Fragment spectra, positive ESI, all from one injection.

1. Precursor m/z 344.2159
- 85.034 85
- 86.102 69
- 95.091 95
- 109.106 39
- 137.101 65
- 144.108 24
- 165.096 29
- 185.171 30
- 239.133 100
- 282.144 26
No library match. No confident formula. Retention time: 3.6 min.

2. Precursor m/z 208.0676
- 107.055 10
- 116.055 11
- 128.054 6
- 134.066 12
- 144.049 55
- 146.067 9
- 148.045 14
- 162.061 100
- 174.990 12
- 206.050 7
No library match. No confident formula. Losses from the precursor: CH2O2 to 162.061, C2H2O3 to 134.066. Retention time: 1.7 min.

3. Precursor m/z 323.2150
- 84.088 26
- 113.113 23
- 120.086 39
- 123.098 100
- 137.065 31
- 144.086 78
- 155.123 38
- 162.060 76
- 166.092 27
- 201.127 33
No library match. No confident formula. Retention time: 2.8 min.

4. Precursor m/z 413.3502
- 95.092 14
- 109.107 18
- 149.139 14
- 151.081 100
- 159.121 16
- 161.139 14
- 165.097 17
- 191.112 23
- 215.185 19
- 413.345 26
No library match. No confident formula. Small ions: 149.139 C5H17N4O+. Retention time: 7.4 min.

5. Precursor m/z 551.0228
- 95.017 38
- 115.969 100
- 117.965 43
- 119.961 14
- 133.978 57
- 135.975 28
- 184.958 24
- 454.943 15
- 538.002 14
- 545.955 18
Reads as inorganic or metal-containing ion. Retention time: 12.4 min.

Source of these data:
Species: Mus musculus
Mass spectrometer: impact
Preparation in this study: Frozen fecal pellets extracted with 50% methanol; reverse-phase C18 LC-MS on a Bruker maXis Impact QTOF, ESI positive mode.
Extract: 50% methanol
Method: LC-MS C18 positive ESI, maXis Impact
Health: Chagas disease (infected)
Infection phase: pre
Material: feces
Latitude and longitude as deposited: 32.84 N, 117.26 W
Time: day 0 post-infection
Treatment: Trypanosoma cruzi infection (CL+Luc)
